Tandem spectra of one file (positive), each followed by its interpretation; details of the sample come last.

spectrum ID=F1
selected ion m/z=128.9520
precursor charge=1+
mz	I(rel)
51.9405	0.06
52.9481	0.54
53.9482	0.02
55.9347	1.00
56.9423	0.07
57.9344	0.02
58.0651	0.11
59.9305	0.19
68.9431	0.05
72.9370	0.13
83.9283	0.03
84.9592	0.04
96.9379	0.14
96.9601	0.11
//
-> Reads as inorganic or metal-containing ion. Estimated probability 0.80.

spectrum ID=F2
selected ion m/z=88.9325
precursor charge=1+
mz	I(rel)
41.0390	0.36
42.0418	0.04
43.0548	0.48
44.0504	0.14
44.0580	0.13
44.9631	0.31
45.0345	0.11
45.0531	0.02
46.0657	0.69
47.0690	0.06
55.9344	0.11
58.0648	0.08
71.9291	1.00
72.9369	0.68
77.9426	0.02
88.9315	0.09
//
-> Likely iron adduct ion: FeHO2+. Estimated probability 0.97.

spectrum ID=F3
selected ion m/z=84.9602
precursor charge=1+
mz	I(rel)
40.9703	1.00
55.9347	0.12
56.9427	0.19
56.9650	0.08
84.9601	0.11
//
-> Reads as inorganic or metal-containing ion. Estimated probability 0.80.

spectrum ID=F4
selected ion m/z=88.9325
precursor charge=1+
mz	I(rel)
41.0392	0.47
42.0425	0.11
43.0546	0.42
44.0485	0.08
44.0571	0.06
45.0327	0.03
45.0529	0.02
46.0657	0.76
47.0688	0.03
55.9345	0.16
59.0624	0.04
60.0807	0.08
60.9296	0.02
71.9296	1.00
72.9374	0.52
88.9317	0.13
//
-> Likely iron adduct ion: FeHO2+. Estimated probability 0.97.

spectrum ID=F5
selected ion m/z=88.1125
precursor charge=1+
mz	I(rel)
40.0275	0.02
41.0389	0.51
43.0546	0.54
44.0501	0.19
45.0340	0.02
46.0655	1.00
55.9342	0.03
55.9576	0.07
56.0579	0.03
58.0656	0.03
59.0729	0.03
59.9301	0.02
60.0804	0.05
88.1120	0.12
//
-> Likely formula C5H13N ([M+H]+, ion C5H14N+). Estimated probability 0.89.
Structure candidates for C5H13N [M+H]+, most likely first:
- N-ethylpropan-1-amine, CCCNCC (0.16)
- N,N-dimethylpropan-1-amine, CCCN(C)C (0.08)
- N-ethylpropan-2-amine, CCNC(C)C (0.04)
- methanidyl-methyl-propan-2-ylazanium, [CH2-][NH+](C)C(C)C (0.03)
- not listed (0.69)
Fragment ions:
- 88.1120 = C5H14N+ (precursor)
- 60.0804 = C3H10N+
- 46.0655 = C2H8N+
- 44.0501 = C2H6N+
- 43.0546 = C3H7+
- 41.0389 = C3H5+

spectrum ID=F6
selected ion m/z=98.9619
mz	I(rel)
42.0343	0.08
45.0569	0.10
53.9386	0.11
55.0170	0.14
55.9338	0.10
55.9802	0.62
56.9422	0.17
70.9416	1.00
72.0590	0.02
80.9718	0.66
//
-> Reads as inorganic or metal-containing ion. Estimated probability 0.80.

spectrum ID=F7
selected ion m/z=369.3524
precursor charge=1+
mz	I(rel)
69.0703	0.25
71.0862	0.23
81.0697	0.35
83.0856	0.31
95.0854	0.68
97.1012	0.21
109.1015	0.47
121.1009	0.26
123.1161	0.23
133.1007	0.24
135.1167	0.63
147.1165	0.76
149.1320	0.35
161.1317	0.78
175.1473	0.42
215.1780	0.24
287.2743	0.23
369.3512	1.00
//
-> Tentatively 5-beta-cholestan-3-beta,6-beta-diol, CC(C)CCCC(C)C1CCC2C3CC(O)C4CC(O)CCC4(C)C3CCC12C or a related isomer (C27H48O2, [M+H-2H2O]+). Estimated probability 0.67.
Structure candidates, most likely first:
- Cholesterol, CC(C)CCCC(C)C1CCC2C3CC=C4CC(O)CCC4(C)C3CCC12C as [M+H-H2O]+ (0.30)
- 5-beta-cholestan-3-beta,6-beta-diol, CC(C)CCCC(C)C1CCC2C3CC(O)C4CC(O)CCC4(C)C3CCC12C as [M+H-2H2O]+ (0.05)
- not listed (0.65)
Fragment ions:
- 369.3512 = C27H45+ (precursor)
- 175.1473 = C13H19+
- 161.1317 = C12H17+
- 149.1320 = C11H17+
- 147.1165 = C11H15+
- 135.1167 = C10H15+
- 133.1007 = C10H13+
- 123.1161 = C9H15+
- 121.1009 = C9H13+
- 109.1015 = C8H13+
- 97.1012 = C7H13+
- 95.0854 = C7H11+
- 83.0856 = C6H11+
- 81.0697 = C6H9+
- 71.0862 = C5H11+
- 69.0703 = C5H9+

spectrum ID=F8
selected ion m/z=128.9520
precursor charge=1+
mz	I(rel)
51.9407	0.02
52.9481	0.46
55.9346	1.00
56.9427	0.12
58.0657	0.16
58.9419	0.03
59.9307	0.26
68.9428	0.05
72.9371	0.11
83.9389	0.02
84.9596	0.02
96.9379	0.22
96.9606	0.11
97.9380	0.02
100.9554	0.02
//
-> Reads as inorganic or metal-containing ion. Estimated probability 0.80.

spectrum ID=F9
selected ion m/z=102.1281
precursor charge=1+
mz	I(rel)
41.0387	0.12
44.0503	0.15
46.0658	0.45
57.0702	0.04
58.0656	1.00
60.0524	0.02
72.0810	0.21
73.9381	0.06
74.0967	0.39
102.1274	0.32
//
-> [M+H]+ of C6H15N, probably Triethylamine, CCN(CC)CC. Estimated probability 0.80.
Structure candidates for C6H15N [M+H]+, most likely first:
- Triethylamine, CCN(CC)CC (0.80)
- not listed (0.20)
Fragment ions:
- 102.1274 = C6H16N+ (precursor)
- 74.0967 = C4H12N+
- 72.0810 = C4H10N+
- 58.0656 = C3H8N+
- 57.0702 = C4H9+
- 46.0658 = C2H8N+
- 44.0503 = C2H6N+
- 41.0387 = C3H5+

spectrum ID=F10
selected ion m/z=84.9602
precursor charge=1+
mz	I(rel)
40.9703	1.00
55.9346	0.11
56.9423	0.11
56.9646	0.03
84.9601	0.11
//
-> Reads as inorganic or metal-containing ion. Estimated probability 0.80.

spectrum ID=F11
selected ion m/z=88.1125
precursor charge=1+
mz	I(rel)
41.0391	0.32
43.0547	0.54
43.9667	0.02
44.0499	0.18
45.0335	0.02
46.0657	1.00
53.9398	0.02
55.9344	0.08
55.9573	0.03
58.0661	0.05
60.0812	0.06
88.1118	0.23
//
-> Likely formula C5H13N ([M+H]+, ion C5H14N+). Estimated probability 0.89.
Structure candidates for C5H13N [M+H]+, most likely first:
- N-ethylpropan-1-amine, CCCNCC (0.16)
- N,N-dimethylpropan-1-amine, CCCN(C)C (0.08)
- N-ethylpropan-2-amine, CCNC(C)C (0.04)
- methanidyl-methyl-propan-2-ylazanium, [CH2-][NH+](C)C(C)C (0.03)
- not listed (0.69)
Fragment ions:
- 88.1118 = C5H14N+ (precursor)
- 60.0812 = C3H10N+
- 58.0661 = C3H8N+
- 46.0657 = C2H8N+
- 44.0499 = C2H6N+
- 43.0547 = C3H7+
- 41.0391 = C3H5+

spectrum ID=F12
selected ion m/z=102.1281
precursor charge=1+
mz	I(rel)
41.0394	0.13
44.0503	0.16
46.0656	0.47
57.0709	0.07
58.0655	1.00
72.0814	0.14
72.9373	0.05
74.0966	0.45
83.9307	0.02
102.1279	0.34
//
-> [M+H]+ of C6H15N, probably Triethylamine, CCN(CC)CC. Likely class: Organonitrogen compounds. Estimated probability 0.80.
Structure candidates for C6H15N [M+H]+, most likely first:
- Triethylamine, CCN(CC)CC (0.80)
- not listed (0.20)
Fragment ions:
- 102.1279 = C6H16N+ (precursor)
- 74.0966 = C4H12N+
- 72.0814 = C4H10N+
- 58.0655 = C3H8N+
- 46.0656 = C2H8N+
- 44.0503 = C2H6N+
- 41.0394 = C3H5+

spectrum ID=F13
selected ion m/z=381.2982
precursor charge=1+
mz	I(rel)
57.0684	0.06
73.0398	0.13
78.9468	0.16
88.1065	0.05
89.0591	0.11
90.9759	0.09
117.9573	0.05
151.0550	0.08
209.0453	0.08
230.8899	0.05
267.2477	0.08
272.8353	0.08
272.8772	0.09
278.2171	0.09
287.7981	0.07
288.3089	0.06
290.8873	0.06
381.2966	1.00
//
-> Tentative composition C21H42NaO4+. The call may need more than this one scan.

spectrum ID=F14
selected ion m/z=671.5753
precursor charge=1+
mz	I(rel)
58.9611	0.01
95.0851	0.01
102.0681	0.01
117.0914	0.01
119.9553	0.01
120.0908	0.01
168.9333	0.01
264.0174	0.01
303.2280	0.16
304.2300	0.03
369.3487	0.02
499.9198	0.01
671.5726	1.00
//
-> A weak lead: CE 18:2, C45H76O2, [M+Na]+.

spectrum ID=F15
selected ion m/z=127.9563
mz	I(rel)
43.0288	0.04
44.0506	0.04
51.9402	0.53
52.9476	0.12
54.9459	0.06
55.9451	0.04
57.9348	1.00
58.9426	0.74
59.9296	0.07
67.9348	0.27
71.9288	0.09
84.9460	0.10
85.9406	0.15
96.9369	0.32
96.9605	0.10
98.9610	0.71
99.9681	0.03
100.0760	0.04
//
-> Reads as inorganic or metal-containing ion. Estimated probability 0.80.

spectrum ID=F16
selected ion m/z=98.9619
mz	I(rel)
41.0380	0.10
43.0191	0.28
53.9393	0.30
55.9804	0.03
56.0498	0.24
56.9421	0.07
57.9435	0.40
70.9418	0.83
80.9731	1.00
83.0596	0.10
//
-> Reads as inorganic or metal-containing ion. Estimated probability 0.80.

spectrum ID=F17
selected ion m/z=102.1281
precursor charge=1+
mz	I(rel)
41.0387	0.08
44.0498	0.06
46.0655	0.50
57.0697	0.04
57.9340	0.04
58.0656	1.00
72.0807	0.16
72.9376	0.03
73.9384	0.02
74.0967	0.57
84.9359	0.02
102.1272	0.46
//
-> [M+H]+ of C6H15N, probably Triethylamine, CCN(CC)CC. Estimated probability 0.80.
Structure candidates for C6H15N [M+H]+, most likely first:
- Triethylamine, CCN(CC)CC (0.80)
- not listed (0.20)
Fragment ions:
- 102.1272 = C6H16N+ (precursor)
- 74.0967 = C4H12N+
- 72.0807 = C4H10N+
- 58.0656 = C3H8N+
- 57.0697 = C4H9+
- 46.0655 = C2H8N+
- 44.0498 = C2H6N+
- 41.0387 = C3H5+

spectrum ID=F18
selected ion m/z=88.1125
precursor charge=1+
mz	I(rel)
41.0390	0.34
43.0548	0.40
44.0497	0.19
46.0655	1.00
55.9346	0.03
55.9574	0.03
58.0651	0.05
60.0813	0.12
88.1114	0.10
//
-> Likely formula C5H13N ([M+H]+, ion C5H14N+). Estimated probability 0.89.
Structure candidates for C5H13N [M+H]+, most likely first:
- N-ethylpropan-1-amine, CCCNCC (0.16)
- N,N-dimethylpropan-1-amine, CCCN(C)C (0.08)
- N-ethylpropan-2-amine, CCNC(C)C (0.04)
- methanidyl-methyl-propan-2-ylazanium, [CH2-][NH+](C)C(C)C (0.03)
- not listed (0.69)
Fragment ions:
- 88.1114 = C5H14N+ (precursor)
- 60.0813 = C3H10N+
- 58.0651 = C3H8N+
- 46.0655 = C2H8N+
- 44.0497 = C2H6N+
- 43.0548 = C3H7+
- 41.0390 = C3H5+

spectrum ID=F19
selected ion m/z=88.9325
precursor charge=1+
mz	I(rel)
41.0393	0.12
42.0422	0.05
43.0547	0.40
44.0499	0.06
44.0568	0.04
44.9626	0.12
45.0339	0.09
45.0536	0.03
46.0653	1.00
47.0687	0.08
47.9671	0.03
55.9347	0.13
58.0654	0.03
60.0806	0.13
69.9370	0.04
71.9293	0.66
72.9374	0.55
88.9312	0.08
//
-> Likely iron adduct ion: FeHO2+. Estimated probability 0.97.

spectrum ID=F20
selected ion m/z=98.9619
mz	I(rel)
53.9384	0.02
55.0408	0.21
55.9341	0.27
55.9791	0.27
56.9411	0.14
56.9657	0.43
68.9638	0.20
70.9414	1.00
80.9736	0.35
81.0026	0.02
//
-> Reads as inorganic or metal-containing ion. Estimated probability 0.80.

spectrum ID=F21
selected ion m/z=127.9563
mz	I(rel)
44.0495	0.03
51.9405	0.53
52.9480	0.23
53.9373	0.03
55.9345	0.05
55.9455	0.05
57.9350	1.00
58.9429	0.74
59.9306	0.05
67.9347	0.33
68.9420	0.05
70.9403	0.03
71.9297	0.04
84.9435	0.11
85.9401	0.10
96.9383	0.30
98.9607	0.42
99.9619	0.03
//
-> Reads as inorganic or metal-containing ion. Estimated probability 0.80.

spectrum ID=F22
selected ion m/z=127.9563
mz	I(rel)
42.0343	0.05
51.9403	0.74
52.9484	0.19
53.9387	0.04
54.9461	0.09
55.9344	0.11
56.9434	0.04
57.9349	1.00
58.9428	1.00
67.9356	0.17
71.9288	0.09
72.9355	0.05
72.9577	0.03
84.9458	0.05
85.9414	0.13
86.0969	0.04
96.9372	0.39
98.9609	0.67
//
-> Reads as inorganic or metal-containing ion. Estimated probability 0.80.

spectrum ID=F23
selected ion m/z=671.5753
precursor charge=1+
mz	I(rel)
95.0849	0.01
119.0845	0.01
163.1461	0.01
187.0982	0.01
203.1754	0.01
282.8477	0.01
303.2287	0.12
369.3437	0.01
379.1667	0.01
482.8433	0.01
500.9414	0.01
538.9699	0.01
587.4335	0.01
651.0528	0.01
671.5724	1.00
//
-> A weak lead: CE 18:2, C45H76O2, [M+Na]+. Estimated probability 0.56.
Fragment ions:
- 671.5724 = C45H76NaO2+ (precursor)
- 303.2287 = C18H32NaO2+
- 119.0845 = C9H11+
- 95.0849 = C7H11+

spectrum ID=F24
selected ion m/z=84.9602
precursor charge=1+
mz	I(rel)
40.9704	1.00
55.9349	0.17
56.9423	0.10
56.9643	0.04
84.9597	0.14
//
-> Reads as inorganic or metal-containing ion. Estimated probability 0.80.

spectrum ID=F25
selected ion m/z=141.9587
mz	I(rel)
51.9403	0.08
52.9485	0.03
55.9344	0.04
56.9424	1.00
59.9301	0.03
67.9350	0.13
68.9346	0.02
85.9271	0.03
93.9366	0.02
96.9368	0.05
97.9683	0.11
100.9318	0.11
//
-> Reads as inorganic or metal-containing ion. Estimated probability 0.80.

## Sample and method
Organism: Homo sapiens
Mass spectrometer: 6545 Q-TOF LC/MS
Dose: 05 uL injection
Study: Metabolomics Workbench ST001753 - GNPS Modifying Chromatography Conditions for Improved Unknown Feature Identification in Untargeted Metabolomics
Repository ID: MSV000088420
